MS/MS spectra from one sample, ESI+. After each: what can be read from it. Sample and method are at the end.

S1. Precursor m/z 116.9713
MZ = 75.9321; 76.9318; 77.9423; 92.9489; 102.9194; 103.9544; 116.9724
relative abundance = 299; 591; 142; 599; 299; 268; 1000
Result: Likely inorganic or metal-containing ion. (p = 0.65). Retention 559 s.

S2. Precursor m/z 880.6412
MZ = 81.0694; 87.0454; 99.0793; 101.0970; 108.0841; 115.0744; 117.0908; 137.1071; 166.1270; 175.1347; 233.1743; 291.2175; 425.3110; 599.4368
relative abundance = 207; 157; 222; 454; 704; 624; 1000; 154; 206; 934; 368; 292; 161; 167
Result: By mass alone: 137.1071 C8H13N2+, 117.0908 C6H13O2+, 81.0694 C6H9+. Retention 560 s.

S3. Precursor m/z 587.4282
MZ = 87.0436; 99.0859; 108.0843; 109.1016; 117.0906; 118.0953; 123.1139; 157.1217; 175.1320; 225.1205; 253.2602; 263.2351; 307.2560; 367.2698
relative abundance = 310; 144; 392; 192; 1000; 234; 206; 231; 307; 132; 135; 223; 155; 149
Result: By mass alone: 117.0906 C6H13O2+, 109.1016 C8H13+, 87.0436 C4H7O2+. Retention 560 s.

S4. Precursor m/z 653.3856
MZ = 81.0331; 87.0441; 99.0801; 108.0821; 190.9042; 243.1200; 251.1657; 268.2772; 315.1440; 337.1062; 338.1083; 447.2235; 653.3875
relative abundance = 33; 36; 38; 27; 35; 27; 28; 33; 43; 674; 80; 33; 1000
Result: By mass alone: 99.0801 C6H11O+, 87.0441 C4H7O2+. Retention 563 s.

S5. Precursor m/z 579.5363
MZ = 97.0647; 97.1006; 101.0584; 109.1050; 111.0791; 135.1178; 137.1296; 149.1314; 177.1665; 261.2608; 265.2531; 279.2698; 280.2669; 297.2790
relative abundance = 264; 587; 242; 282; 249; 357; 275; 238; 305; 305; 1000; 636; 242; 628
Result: Tentative composition C37H71O4+. Retention 564 s.

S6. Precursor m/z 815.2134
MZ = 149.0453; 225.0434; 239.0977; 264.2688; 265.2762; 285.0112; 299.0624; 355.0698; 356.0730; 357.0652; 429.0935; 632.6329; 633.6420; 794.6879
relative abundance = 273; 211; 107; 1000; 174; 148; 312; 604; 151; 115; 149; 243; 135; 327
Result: Likely siloxane background ion. (p = 0.95). Retention 567 s.

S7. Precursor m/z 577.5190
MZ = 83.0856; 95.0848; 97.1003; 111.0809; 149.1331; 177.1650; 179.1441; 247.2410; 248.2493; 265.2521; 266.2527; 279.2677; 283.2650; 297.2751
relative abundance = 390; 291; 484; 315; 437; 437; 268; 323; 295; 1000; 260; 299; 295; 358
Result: Tentative composition C37H69O4+. Retention 568 s.

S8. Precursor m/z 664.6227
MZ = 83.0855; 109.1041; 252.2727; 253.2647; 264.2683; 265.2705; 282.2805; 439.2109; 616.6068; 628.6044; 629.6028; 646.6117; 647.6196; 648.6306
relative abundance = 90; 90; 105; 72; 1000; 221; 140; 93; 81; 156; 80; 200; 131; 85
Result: Ion C42H82NO4+, likely [M+H]+ of C42H81NO4; structure open. A better scan would help confirm this. (p = 0.82). Retention 568 s.
Annotated peaks: 83.0855 = C6H11+; 264.2683 = C18H34N+; 628.6044 = C42H78NO2+ (2 H2O lost); 646.6117 = C42H80NO3+ (H2O lost)

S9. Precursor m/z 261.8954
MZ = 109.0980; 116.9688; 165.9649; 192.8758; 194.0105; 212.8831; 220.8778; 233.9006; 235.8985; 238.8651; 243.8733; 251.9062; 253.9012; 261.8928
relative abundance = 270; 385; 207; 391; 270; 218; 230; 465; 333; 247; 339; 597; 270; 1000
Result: Likely inorganic or metal-containing ion. (p = 0.65). Retention 569 s.

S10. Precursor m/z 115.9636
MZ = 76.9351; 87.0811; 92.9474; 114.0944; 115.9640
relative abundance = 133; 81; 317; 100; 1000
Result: Likely inorganic or metal-containing ion. (p = 0.65). Retention 573 s.

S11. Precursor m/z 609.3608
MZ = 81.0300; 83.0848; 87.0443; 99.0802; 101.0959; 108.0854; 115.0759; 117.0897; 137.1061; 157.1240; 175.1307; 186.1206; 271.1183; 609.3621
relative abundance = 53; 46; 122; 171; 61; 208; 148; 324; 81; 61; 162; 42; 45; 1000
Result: By mass alone: 101.0959 C6H13O+, 99.0802 C6H11O+, 87.0443 C4H7O2+. Retention 573 s.

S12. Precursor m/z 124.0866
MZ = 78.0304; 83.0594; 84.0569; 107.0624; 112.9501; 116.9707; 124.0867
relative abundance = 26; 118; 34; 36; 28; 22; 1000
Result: Ion formula C6H10N3+; adduct and structure open. A better scan would help confirm this. Retention 574 s.

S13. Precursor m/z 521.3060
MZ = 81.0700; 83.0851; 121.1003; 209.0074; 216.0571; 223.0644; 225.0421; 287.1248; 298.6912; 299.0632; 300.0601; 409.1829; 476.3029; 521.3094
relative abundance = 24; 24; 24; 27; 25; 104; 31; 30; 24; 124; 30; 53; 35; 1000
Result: By mass alone: 83.0851 C6H11+, 81.0700 C6H9+. Retention 577 s.

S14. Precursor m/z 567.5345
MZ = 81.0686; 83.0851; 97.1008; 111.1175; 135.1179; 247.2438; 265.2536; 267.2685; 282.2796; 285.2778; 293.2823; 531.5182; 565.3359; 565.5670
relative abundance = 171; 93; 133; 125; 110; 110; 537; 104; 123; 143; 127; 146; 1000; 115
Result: Tentative composition C36H71O4+. A better scan would help confirm this. Retention 580 s.

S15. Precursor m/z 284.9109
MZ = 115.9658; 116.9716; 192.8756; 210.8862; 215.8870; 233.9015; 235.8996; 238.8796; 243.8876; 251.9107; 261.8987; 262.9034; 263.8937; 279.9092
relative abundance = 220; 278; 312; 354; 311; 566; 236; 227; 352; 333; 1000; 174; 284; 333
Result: Likely inorganic or metal-containing ion. (p = 0.65). Retention 581 s.

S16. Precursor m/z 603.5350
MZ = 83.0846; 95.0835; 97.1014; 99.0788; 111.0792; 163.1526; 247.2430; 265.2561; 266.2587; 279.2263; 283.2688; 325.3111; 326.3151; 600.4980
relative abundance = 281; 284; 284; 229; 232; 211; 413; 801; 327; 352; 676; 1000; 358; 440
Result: Tentative composition C39H71O4+. Retention 582 s.

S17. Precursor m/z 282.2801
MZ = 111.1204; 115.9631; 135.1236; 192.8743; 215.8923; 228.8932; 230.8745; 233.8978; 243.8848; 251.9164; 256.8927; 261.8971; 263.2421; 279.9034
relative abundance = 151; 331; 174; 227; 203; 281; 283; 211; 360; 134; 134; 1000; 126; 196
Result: Tentative composition C18H36NO+. A better scan would help confirm this. Some main peaks are unassigned, so the spectrum may be mixed. Retention 583 s.

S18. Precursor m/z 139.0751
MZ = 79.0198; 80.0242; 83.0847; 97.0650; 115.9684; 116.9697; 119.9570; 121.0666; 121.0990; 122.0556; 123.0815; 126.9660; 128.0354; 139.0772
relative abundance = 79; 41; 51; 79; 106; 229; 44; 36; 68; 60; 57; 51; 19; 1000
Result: Mass differences fit C2H2O to 97.0650. By mass alone: 97.0650 C6H9O+, 80.0242 C3H2N3+. Retention 588 s.

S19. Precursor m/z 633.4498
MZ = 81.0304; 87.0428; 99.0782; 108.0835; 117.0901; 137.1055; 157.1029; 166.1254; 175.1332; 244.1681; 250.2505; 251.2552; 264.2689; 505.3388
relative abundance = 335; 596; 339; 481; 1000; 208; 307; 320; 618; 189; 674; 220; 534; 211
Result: No annotation. Retention 588 s.

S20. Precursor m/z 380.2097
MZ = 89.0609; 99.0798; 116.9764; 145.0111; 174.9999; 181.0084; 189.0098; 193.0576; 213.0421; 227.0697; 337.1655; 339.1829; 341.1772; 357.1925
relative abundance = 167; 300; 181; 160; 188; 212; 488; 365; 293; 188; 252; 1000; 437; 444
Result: Unknown. Retention 591 s.

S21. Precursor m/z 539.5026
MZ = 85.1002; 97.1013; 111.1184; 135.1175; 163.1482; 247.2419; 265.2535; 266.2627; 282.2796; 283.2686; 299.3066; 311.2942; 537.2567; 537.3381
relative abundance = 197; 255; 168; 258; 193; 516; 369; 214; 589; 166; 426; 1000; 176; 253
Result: Ion formula C34H67O4+; adduct and structure open. A better scan would help confirm this. Retention 593 s.

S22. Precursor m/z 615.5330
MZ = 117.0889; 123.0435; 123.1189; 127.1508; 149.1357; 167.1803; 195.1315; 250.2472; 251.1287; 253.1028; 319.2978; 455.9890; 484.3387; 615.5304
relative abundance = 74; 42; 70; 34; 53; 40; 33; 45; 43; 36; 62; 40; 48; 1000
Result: Tentative composition C38H72NaO4+. This ion alone may not settle the call. Retention 596 s.

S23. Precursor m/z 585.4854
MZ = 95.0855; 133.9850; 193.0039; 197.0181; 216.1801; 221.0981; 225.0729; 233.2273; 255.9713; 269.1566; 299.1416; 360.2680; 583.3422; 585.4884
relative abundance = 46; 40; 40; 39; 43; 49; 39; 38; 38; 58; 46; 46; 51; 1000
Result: Tentative composition C36H66NaO4+. This ion alone may not settle the call. Retention 596 s.

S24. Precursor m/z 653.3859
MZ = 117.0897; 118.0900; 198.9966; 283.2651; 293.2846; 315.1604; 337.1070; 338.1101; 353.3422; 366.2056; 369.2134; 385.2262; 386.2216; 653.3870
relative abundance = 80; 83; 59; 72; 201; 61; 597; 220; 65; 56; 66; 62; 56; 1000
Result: Unknown. Retention 596 s.

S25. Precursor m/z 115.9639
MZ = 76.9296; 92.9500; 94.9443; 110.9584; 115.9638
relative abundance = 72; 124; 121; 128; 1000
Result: Likely inorganic or metal-containing ion. (p = 0.65). Retention 600 s.

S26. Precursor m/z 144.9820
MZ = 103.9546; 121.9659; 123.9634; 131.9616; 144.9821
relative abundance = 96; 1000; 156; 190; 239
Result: Likely inorganic or metal-containing ion. (p = 0.80). Retention 600 s.

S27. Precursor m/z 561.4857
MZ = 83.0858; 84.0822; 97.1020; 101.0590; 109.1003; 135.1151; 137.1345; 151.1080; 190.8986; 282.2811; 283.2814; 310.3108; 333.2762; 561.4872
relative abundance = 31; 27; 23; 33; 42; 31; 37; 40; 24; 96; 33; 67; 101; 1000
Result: By mass alone: 151.1080 C5H15N2O3+, 83.0858 C6H11+. Retention 601 s.

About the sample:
Source: Homo sapiens
MS platform: maXis
Material: stool
Recent antibiotic use: <6 months
Extract: ethanol extraction
Clinical group: rotavirus vaccine non-responder
Project: CMI - UVA Fecal Metabolomics 10.11.2018
